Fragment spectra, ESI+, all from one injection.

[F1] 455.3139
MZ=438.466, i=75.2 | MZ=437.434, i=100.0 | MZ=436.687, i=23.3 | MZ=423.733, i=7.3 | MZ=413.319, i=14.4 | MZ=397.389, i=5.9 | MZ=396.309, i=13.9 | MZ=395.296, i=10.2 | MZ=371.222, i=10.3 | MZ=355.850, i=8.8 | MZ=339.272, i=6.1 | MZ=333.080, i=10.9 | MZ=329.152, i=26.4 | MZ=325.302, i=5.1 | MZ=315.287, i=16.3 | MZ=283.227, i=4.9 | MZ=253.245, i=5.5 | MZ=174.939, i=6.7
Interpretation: Best ion formula, uncertain: C27H44NaO4+. This ion alone may not settle the call. RT = 43.4 min

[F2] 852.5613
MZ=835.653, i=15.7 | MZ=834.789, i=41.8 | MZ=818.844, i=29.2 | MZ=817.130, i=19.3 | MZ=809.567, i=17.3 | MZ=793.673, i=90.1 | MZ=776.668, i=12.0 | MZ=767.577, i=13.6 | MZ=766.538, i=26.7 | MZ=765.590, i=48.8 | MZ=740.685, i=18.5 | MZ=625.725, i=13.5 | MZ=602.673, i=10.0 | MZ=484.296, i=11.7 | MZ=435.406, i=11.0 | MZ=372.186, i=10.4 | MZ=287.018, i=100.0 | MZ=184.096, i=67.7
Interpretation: A weak lead: PI 34:2, C43H79O13P, [M+NH4]+. RT = 42.8 min

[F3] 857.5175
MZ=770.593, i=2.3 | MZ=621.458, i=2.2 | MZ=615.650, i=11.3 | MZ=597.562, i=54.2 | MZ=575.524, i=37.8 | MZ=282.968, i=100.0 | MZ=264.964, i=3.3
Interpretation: Best ion formula, uncertain: C43H79NaO13P+. A better scan would help confirm this. RT = 42.8 min

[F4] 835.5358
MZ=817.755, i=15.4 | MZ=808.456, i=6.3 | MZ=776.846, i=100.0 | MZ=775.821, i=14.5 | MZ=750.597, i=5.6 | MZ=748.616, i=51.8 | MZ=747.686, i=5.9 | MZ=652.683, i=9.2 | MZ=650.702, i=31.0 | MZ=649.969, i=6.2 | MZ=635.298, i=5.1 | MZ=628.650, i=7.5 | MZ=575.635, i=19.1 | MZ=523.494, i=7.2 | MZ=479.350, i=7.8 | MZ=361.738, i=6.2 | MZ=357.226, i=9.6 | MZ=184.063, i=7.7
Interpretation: Best ion formula, uncertain: C43H80O13P+. This ion alone may not settle the call. Much of the strong signal is not assigned to this ion. RT = 43.1 min

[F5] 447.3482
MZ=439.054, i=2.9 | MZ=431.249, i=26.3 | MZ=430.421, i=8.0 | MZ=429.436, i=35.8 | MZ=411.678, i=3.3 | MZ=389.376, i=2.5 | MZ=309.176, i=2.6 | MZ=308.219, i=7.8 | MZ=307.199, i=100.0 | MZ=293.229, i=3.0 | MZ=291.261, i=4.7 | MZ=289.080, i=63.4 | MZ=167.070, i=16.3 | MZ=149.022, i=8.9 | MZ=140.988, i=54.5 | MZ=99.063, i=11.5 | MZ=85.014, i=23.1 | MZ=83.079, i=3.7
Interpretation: Best ion formula, uncertain: C28H47O4+. A better scan would help confirm this. Much of the strong signal is not assigned to this ion. RT = 42.7 min

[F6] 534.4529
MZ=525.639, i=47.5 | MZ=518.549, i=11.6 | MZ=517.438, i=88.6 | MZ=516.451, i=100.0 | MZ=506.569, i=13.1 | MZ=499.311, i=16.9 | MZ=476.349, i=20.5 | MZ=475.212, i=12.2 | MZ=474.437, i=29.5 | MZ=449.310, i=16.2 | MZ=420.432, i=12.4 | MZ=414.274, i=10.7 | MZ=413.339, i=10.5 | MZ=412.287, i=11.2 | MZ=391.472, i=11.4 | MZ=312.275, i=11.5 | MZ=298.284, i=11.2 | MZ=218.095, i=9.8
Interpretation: Best ion formula, uncertain: C33H60NO4+. Much of the strong signal is not assigned to this ion. RT = 43.8 min

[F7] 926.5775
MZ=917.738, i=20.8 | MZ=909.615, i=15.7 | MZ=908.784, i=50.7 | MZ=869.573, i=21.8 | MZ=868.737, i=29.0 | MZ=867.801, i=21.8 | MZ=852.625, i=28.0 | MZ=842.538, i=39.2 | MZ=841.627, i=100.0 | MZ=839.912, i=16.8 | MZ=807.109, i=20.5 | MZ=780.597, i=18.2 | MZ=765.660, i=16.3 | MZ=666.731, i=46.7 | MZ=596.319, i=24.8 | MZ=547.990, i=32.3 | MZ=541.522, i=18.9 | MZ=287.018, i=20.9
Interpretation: Best ion formula, uncertain: C49H85NO13P+. Much of the strong signal is not assigned to this ion. RT = 42.6 min

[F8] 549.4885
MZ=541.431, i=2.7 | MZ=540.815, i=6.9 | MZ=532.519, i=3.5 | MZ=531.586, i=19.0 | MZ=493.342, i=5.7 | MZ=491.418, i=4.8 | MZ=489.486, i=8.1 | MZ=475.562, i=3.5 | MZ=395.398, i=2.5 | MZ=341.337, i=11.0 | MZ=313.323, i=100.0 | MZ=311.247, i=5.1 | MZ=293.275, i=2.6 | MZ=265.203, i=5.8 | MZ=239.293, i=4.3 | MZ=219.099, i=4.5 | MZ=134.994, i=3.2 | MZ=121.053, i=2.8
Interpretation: Ion formula C35H65O4+; adduct and structure open. A better scan would help confirm this. Much of the strong signal is not assigned to this ion. RT = 42.9 min

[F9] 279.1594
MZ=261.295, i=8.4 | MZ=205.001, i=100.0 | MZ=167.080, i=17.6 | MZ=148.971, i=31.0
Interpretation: Best ion formula, uncertain: C16H23O4+. Much of the strong signal is not assigned to this ion. RT = 44.0 min

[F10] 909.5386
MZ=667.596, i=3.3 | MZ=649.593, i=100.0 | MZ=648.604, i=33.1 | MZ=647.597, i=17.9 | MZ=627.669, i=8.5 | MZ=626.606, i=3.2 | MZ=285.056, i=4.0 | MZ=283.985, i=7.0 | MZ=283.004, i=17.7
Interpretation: Probably PI 38:5, C47H81O13P, as [M+Na]+. What was isolated is the M+2 isotope of that ion. Confidence 0.75. RT = 43.9 min

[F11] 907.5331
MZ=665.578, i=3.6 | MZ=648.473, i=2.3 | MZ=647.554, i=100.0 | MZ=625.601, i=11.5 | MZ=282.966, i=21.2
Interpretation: Likely formula C47H81O13P ([M+Na]+, ion C47H81NaO13P+). Likely class: Glycerophospholipids. A better scan would help confirm this. Confidence 0.90. RT = 43.5 min

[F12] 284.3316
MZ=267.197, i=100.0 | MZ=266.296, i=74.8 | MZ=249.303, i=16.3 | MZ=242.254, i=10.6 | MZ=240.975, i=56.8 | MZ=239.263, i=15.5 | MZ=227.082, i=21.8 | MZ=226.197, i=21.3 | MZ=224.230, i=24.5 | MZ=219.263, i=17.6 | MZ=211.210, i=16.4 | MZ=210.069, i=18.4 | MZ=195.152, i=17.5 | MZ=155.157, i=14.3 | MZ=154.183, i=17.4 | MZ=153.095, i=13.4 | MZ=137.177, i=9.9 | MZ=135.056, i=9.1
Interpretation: Best ion formula, uncertain: C19H42N+. Much of the strong signal is not assigned to this ion. RT = 42.7 min

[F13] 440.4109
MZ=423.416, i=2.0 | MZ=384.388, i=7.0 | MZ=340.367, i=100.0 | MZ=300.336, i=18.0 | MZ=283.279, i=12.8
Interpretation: Ion formula C27H54NO3+; adduct and structure open. A better scan would help confirm this. RT = 42.9 min

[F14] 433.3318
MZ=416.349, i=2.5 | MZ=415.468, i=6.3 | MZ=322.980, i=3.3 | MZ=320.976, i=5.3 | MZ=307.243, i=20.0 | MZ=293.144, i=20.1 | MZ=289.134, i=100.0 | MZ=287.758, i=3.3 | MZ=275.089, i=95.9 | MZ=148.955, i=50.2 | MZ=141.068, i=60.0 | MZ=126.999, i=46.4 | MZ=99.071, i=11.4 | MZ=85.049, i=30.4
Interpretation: Best ion formula, uncertain: C27H45O4+. A better scan would help confirm this. Much of the strong signal is not assigned to this ion. RT = 43.8 min

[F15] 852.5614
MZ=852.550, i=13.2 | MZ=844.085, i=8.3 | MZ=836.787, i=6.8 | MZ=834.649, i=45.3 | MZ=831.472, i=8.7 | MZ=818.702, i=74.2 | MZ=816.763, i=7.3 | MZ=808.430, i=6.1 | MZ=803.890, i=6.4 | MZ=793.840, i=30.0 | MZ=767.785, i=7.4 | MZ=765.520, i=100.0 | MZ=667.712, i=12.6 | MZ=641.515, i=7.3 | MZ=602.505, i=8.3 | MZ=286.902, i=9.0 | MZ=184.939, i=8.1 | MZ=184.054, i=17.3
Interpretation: Best ion formula, uncertain: C43H83NO13P+. This ion alone may not settle the call. Much of the strong signal is not assigned to this ion. RT = 43.8 min

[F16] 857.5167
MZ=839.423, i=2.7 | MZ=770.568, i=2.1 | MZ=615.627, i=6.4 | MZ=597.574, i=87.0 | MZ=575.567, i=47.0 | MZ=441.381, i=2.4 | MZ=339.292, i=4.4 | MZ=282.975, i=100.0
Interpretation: Ion formula C43H79NaO13P+; adduct and structure open. A better scan would help confirm this. RT = 44.0 min

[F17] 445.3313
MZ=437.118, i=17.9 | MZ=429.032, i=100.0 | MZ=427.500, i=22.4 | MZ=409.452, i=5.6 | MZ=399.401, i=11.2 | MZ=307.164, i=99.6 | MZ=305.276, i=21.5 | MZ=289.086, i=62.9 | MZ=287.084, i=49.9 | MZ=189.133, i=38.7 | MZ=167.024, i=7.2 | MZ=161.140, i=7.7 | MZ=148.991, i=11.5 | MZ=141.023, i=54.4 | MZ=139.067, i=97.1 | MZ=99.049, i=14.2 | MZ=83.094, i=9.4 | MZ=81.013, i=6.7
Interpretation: Best ion formula, uncertain: C28H45O4+. A better scan would help confirm this. Much of the strong signal is not assigned to this ion. RT = 43.3 min

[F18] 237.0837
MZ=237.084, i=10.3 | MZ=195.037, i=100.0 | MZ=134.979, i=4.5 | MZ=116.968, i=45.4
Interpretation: Likely calcium adduct ion: CaC8H21O3S+. Confidence 0.93. RT = 43.2 min

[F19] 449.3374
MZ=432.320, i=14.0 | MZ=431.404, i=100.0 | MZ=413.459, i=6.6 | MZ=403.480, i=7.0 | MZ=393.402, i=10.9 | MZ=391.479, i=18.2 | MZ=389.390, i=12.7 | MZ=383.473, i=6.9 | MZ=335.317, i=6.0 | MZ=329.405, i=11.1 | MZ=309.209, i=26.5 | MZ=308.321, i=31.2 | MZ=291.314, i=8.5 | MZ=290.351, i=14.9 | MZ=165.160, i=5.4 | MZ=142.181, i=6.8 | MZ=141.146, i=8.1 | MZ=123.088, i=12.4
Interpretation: Best ion formula, uncertain: C26H45N2O4+. A better scan would help confirm this. Much of the strong signal is not assigned to this ion. RT = 43.3 min

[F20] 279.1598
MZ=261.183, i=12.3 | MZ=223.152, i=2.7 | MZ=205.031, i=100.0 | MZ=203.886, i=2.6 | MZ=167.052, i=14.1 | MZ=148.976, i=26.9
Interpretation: Ion formula C16H23O4+; adduct and structure open. A better scan would help confirm this. Much of the strong signal is not assigned to this ion. RT = 42.9 min

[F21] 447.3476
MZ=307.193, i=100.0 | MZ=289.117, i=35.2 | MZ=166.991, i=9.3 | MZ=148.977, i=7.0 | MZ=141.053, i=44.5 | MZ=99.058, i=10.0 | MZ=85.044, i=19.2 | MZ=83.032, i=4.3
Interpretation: Best ion formula, uncertain: C28H47O4+. A better scan would help confirm this. RT = 43.7 min

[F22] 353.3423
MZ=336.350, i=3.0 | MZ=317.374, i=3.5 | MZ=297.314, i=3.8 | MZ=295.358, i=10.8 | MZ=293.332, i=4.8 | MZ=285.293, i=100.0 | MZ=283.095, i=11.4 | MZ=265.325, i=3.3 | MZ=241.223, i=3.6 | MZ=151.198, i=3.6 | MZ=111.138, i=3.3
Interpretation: Ion formula C23H45O2+; adduct and structure open. A better scan would help confirm this. Much of the strong signal is not assigned to this ion. RT = 43.2 min

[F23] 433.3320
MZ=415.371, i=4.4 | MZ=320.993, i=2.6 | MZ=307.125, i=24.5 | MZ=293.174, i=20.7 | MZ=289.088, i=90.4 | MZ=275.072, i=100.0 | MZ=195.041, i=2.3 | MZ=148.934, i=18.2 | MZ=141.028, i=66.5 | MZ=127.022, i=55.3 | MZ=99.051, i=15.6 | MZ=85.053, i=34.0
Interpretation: Best ion formula, uncertain: C27H45O4+. A better scan would help confirm this. Much of the strong signal is not assigned to this ion. RT = 42.8 min

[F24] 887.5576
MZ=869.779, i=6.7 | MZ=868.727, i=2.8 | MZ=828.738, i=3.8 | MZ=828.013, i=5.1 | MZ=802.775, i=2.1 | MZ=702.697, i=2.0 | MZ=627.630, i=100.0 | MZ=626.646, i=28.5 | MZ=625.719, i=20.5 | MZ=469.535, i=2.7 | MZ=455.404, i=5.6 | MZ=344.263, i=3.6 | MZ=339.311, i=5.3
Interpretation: Best ion formula, uncertain: C47H82O13P+. What was isolated is the M+2 isotope of that ion. RT = 44.0 min

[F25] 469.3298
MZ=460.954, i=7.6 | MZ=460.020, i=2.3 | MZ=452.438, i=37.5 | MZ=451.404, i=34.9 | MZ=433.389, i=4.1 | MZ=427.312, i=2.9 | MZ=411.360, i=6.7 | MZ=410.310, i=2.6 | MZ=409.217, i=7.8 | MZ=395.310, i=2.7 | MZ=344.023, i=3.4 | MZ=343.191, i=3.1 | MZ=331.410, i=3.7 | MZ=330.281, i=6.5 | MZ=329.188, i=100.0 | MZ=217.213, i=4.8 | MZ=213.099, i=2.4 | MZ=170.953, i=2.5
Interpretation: Best ion formula, uncertain: C28H46NaO4+. This ion alone may not settle the call. RT = 43.4 min

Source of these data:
Source: Homo sapiens
Instrument: LTQ Orbitrap Velos
Method: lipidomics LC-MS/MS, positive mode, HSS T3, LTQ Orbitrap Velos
Treatment: mock infection (no virus)
Material: primary lung fibroblasts
Time: 48 h
Dataset: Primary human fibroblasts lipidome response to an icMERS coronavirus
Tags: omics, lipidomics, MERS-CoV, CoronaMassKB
